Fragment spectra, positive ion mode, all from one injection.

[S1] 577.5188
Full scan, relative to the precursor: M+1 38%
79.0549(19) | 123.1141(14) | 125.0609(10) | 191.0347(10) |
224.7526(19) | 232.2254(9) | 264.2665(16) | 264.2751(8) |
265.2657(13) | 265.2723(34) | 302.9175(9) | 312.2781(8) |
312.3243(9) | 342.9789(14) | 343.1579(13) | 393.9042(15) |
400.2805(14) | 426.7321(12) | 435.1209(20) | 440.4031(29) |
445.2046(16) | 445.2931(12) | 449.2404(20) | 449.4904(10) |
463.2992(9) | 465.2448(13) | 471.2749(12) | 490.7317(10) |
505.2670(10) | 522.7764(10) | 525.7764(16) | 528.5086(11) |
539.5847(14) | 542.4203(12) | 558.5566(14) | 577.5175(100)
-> Best ion formula, uncertain: C37H69O4+. This scan alone may not settle the call. Some main peaks are unassigned, so the spectrum may be mixed. It comes off at 14.2 min. CE 15.

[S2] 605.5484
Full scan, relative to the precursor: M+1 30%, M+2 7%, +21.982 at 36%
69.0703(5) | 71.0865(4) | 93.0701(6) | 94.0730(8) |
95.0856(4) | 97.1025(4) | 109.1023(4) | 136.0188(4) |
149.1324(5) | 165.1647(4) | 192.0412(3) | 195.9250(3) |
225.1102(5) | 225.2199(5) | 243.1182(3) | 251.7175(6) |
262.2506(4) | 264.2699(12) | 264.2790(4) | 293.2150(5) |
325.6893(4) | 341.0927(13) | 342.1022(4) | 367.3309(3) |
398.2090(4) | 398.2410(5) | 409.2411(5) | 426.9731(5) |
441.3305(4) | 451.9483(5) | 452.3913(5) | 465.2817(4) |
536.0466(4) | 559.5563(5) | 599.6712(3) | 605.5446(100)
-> Not annotated. It comes off at 14.2 min. CE 15.

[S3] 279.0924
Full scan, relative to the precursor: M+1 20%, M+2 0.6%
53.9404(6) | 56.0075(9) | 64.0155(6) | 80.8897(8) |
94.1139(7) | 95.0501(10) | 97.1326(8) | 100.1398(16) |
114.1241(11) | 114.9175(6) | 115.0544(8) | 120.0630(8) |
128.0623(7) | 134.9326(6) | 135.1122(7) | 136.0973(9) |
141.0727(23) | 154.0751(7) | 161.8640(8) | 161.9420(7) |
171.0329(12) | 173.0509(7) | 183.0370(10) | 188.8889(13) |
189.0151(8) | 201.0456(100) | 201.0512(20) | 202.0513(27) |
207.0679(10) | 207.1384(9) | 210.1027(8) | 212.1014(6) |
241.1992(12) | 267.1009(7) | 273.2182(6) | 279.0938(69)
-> Tentatively Triphenylphosphine oxide, O=P(c1ccccc1)(c1ccccc1)c1ccccc1 (C18H15OP, [M+H]+). It comes off at 14.2 min. CE 15.

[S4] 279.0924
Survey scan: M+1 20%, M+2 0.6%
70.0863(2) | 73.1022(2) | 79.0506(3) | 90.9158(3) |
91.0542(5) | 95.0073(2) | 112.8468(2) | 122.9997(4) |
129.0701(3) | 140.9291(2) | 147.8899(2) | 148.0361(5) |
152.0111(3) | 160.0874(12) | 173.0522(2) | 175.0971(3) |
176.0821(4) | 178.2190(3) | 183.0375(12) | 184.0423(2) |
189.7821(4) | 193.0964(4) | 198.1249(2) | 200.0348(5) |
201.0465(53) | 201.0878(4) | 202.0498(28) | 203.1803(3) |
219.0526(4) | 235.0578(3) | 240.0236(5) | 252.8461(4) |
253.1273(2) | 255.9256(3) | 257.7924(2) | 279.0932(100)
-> Tentatively Triphenylphosphine oxide, O=P(c1ccccc1)(c1ccccc1)c1ccccc1 (C18H15OP, [M+H]+). It comes off at 14.2 min. CE 15.

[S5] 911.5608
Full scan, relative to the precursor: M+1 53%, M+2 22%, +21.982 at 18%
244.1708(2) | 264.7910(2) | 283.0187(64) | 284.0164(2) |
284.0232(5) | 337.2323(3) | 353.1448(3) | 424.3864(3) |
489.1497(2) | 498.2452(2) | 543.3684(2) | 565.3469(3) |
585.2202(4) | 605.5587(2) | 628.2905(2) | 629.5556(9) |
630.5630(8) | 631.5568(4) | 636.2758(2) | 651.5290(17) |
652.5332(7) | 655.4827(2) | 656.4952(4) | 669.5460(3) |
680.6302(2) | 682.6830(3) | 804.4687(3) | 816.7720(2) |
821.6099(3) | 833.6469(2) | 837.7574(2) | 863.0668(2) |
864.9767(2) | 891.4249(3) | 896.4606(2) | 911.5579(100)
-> C47H85NaO13P+; most likely C47H85O13P as [M+Na]+. No structure assigned. Likely class: Glycerophospholipids. Confidence 0.75. It comes off at 14.2 min. CE 15.

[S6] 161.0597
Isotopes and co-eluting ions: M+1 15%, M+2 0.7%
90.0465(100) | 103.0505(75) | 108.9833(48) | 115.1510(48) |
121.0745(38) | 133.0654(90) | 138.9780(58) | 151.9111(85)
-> Best ion formula, uncertain: C10H9O2+. Some main peaks are unassigned, so the spectrum may be mixed. It comes off at 14.2 min. CE 15.

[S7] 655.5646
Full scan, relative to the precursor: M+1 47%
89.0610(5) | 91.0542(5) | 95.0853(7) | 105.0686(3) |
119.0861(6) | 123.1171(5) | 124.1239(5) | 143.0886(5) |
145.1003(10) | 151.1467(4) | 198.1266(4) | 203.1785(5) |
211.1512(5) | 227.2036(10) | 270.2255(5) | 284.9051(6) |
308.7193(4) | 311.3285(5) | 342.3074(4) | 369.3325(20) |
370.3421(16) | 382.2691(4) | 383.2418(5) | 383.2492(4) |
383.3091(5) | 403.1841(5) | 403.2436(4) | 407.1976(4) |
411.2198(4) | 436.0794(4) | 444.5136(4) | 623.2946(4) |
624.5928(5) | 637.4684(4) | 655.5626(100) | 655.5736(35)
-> No confident match or formula. It comes off at 14.2 min. CE 15.

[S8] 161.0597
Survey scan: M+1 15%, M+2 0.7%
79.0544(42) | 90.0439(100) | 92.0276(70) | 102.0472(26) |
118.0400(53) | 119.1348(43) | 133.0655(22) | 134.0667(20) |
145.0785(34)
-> Best ion formula, uncertain: C10H9O2+. Some main peaks are unassigned, so the spectrum may be mixed. It comes off at 14.2 min. CE 15.

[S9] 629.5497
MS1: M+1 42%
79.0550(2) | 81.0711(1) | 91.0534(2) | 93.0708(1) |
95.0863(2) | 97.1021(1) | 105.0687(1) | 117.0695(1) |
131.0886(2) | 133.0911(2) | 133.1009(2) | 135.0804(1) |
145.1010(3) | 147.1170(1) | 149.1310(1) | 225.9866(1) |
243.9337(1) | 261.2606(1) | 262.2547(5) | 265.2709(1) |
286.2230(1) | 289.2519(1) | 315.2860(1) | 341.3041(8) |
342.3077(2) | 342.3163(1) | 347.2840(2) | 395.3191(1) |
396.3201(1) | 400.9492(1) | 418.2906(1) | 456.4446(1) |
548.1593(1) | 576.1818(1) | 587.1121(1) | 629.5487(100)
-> Unknown. It comes off at 14.3 min. CE 15.

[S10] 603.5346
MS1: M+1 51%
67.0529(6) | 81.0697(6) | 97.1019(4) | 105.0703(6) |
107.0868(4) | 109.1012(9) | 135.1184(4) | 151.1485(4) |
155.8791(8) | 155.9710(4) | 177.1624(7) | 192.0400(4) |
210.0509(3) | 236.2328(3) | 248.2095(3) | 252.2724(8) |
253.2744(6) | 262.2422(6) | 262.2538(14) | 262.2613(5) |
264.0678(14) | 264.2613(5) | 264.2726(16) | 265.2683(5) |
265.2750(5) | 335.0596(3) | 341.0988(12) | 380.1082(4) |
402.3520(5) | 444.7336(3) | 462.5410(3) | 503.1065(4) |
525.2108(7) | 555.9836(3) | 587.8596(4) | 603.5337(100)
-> Unknown. It comes off at 14.3 min. CE 15.

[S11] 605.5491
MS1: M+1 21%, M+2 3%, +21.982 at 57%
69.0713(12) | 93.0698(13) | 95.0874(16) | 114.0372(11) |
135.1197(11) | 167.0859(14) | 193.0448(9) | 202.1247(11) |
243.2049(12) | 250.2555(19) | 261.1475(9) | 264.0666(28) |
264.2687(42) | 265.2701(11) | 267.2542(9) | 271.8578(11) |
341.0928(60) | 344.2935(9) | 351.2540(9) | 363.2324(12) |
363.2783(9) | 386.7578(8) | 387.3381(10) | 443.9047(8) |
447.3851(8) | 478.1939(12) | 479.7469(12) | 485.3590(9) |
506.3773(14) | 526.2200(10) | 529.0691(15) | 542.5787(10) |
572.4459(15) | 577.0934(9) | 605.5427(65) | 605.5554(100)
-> No annotation. It comes off at 14.3 min. CE 15.

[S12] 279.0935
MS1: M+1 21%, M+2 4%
70.0147(6) | 71.0637(11) | 77.0254(6) | 79.0341(7) |
89.0718(11) | 93.8665(5) | 103.1143(6) | 114.0891(5) |
114.1203(7) | 115.0576(8) | 119.8946(7) | 124.9733(19) |
134.9711(7) | 154.0798(7) | 161.1337(5) | 171.0355(8) |
173.0529(8) | 174.0515(6) | 178.1123(12) | 182.8980(7) |
183.0364(7) | 198.8098(8) | 201.0469(100) "C12H10OP+ loss of C6H6" | 201.9021(8) |
202.0521(13) | 210.2204(10) | 214.9911(6) | 225.9020(8) |
227.0056(8) | 233.9779(10) | 241.9617(6) | 244.0899(8) |
255.1534(5) | 267.8692(7) | 268.0405(8) | 279.0925(47) "C18H16OP+ precursor"
-> Tentatively Triphenylphosphine oxide, O=P(c1ccccc1)(c1ccccc1)c1ccccc1 (C18H15OP, [M+H]+). Confidence 0.61. It comes off at 14.4 min. CE 15.
Candidates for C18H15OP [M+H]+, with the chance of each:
  Triphenylphosphine oxide, O=P(c1ccccc1)(c1ccccc1)c1ccccc1 0.61
  something else 0.39

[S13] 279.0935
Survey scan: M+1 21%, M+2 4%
92.0483(4) | 95.0064(3) | 105.0699(4) | 115.0531(3) |
117.0707(3) | 129.0717(6) | 137.0858(4) | 145.1859(3) |
146.0246(3) | 153.0695(4) | 154.0784(2) | 155.0842(2) |
164.7982(2) | 171.0371(17) | 173.0483(3) | 173.8916(2) |
178.0375(4) | 183.0337(2) | 188.9985(1) | 191.9754(2) |
199.0319(3) | 201.0458(100) "C12H10OP+ loss of C6H6" | 201.1231(2) | 202.0502(13) |
202.2594(7) | 206.9987(3) | 225.1414(2) | 225.2709(2) |
247.1435(3) | 253.3009(2) | 279.0938(52) "C18H16OP+ precursor"
-> Tentatively Triphenylphosphine oxide, O=P(c1ccccc1)(c1ccccc1)c1ccccc1 (C18H15OP, [M+H]+). Likely class: Benzene and substituted derivatives. Confidence 0.69. It comes off at 14.4 min. CE 15.
Candidates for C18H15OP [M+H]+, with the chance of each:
  Triphenylphosphine oxide, O=P(c1ccccc1)(c1ccccc1)c1ccccc1 0.69
  something else 0.31

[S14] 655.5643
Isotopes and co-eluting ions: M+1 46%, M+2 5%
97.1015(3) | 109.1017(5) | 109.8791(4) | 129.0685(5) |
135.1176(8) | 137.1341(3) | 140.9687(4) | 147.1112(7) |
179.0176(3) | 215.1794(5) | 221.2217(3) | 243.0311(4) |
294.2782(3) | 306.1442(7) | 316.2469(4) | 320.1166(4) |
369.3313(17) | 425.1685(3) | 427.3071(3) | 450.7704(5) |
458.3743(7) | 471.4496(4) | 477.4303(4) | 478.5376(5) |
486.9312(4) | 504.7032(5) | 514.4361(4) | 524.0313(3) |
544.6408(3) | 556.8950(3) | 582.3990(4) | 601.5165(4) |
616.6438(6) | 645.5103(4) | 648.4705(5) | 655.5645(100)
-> Not annotated. It comes off at 14.4 min. CE 15.

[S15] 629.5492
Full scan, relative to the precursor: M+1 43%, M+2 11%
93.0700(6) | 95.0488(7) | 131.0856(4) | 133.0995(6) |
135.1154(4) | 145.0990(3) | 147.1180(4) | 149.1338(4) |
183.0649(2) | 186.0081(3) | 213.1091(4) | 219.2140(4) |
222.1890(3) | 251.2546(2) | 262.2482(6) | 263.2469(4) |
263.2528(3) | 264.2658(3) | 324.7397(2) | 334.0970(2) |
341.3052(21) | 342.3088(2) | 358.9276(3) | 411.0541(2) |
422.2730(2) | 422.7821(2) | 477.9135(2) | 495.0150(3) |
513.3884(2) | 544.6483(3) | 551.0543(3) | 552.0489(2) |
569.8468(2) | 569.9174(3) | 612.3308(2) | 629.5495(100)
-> Unknown. It comes off at 14.5 min. CE 15.

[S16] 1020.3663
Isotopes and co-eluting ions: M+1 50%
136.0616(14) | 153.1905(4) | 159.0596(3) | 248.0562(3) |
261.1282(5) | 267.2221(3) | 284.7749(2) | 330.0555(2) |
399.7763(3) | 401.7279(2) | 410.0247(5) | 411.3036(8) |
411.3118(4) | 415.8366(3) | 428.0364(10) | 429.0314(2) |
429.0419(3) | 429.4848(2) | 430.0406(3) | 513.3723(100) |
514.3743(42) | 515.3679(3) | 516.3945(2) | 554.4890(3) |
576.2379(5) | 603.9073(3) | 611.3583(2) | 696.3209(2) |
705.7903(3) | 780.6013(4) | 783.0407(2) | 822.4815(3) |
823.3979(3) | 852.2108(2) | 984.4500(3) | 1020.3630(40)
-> Tentatively 2-methylhexadecanoyl-CoA, CCCCCCCCCCCCCCC(C)C(=O)SCCNC(=O)CCNC(=O)C(O)C(C)(C)COP(=O)(O)OP(=O)(O)OCC1OC(n2cnc3c(N)ncnc32)C(O)C1OP(=O)(O)O or a related isomer (C38H68N7O17P3S, [M+H]+). Likely class: Fatty Acyls. Confidence 0.52. It comes off at 14.5 min. CE 15.

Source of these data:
Mass spectrometer: Waters SYNAPT G2-S
